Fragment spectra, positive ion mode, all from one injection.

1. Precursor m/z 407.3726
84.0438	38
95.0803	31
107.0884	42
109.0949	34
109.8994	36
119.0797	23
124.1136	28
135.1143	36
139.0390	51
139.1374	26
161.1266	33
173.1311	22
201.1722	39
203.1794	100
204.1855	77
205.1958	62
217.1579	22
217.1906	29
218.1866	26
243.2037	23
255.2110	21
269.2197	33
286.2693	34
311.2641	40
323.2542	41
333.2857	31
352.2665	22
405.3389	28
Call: Fragments with one fitting formula: 124.1136 C8H14N+. RT = 535 s

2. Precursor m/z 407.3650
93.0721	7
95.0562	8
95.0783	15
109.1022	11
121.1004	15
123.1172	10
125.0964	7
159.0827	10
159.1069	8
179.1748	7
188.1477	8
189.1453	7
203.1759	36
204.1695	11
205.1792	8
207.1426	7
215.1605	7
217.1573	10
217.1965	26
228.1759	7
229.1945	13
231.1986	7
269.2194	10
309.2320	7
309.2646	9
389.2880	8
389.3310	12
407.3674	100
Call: Best ion formula, uncertain: C30H47+. This scan alone may not settle the call. RT = 535 s

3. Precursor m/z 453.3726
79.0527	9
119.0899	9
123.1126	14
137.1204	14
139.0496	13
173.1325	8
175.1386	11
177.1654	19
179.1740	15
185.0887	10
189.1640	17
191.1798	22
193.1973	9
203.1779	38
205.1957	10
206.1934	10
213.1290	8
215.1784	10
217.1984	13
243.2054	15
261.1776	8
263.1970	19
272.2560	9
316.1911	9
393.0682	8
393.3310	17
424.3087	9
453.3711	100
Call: Best ion formula, uncertain: C31H49O2+. RT = 537 s

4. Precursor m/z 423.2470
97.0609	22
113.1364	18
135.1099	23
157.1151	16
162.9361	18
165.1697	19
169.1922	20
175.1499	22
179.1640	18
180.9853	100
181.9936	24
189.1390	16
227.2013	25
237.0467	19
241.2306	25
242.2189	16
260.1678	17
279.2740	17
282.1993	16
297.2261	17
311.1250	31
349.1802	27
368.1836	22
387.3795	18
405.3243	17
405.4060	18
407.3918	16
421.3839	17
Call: Best ion formula, uncertain: C20H40O7P+. This scan alone may not settle the call. RT = 538 s

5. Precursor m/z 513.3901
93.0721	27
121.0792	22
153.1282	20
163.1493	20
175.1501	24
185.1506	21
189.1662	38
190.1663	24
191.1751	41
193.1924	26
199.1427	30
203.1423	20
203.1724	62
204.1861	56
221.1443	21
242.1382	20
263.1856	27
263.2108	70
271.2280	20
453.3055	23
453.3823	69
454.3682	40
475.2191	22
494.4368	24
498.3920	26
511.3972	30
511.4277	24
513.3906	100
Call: Best ion formula, uncertain: C33H53O4+. This scan alone may not settle the call. Some main peaks are unassigned, so the spectrum may be mixed. RT = 539 s

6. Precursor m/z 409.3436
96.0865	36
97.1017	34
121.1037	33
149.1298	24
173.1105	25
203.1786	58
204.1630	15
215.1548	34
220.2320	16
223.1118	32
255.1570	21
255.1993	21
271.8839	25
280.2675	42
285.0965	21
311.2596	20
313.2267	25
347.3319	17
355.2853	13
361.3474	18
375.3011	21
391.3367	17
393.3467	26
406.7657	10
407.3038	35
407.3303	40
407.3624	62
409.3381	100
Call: Losses from the precursor: H2O to 391.3367. Fragments with one fitting formula: 97.1017 C7H13+. RT = 539 s

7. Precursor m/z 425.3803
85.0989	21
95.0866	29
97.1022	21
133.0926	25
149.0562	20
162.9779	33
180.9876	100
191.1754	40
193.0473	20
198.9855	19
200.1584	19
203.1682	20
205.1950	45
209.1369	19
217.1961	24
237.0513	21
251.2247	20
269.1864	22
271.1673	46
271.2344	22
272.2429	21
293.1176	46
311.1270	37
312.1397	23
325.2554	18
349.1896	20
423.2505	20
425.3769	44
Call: Best ion formula, uncertain: C30H49O+. This scan alone may not settle the call. Some main peaks are unassigned, so the spectrum may be mixed. RT = 542 s

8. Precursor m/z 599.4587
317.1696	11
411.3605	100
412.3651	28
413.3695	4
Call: Best ion formula, uncertain: C38H63O5+. This scan alone may not settle the call. RT = 547 s.
Ranked candidates for C38H62O5 [M+H]+: CCC(CCC(C)C1CCC2C3C(=O)C=C4CC(OC(=O)CCCCCCCC(=O)O)CCC4(C)C3CCC12C)C(C)C (in silico) (0.10) | other (0.90)
Peak assignments: 411.3605 C29H47O+

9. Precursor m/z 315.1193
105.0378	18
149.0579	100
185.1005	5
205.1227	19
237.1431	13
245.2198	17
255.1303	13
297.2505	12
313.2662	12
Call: Best ion formula, uncertain: C18H19O5+. This scan alone may not settle the call. Some main peaks are unassigned, so the spectrum may be mixed. RT = 548 s

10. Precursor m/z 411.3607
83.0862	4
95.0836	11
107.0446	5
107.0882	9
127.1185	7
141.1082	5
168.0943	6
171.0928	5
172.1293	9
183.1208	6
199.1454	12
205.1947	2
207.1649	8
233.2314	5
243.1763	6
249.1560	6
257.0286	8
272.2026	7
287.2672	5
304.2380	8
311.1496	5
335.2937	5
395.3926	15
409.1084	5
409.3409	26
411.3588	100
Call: Best ion formula, uncertain: C29H47O+. This scan alone may not settle the call. RT = 549 s

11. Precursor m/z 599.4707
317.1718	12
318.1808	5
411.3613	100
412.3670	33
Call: C38H63O5+; most likely C38H62O5 as [M+H]+. No structure assigned. RT = 550 s.
Ranked candidates for C38H62O5 [M+H]+: CCC(CCC(C)C1CCC2C3C(=O)C=C4CC(OC(=O)CCCCCCCC(=O)O)CCC4(C)C3CCC12C)C(C)C (in silico) (0.15) | other (0.85)
Peak assignments: 317.1718 C19H25O4+ | 411.3613 C29H47O+

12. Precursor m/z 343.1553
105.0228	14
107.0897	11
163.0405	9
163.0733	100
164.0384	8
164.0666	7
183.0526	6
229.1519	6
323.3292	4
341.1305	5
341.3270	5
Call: The ion is C20H23O5+. This scan alone may not settle the call. Some main peaks are unassigned, so the spectrum may be mixed. RT = 550 s

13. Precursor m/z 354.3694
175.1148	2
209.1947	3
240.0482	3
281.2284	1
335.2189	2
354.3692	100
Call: Best ion formula, uncertain: C23H48NO+. This scan alone may not settle the call. RT = 551 s

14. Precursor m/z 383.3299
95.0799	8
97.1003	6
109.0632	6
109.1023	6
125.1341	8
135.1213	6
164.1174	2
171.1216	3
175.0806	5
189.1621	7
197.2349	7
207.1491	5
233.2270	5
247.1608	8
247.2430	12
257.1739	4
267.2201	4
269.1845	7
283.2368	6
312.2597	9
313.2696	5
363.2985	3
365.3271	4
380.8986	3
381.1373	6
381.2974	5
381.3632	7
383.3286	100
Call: Fragments with one fitting formula: 125.1341 C9H17+, 109.1023 C8H13+, 97.1003 C7H13+. RT = 551 s

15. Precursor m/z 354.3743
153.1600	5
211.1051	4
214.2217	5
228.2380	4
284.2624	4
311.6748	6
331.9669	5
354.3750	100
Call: Best ion formula, uncertain: C23H48NO+. This scan alone may not settle the call. RT = 552 s

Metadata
Organism or sample type: Homo sapiens
Mass spectrometer: maXis
Material: skin swab
Treatment: decomposition of donor body outdoors
Method: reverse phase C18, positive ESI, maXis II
Extract: 80% methanol
Clinical group: deceased
Title: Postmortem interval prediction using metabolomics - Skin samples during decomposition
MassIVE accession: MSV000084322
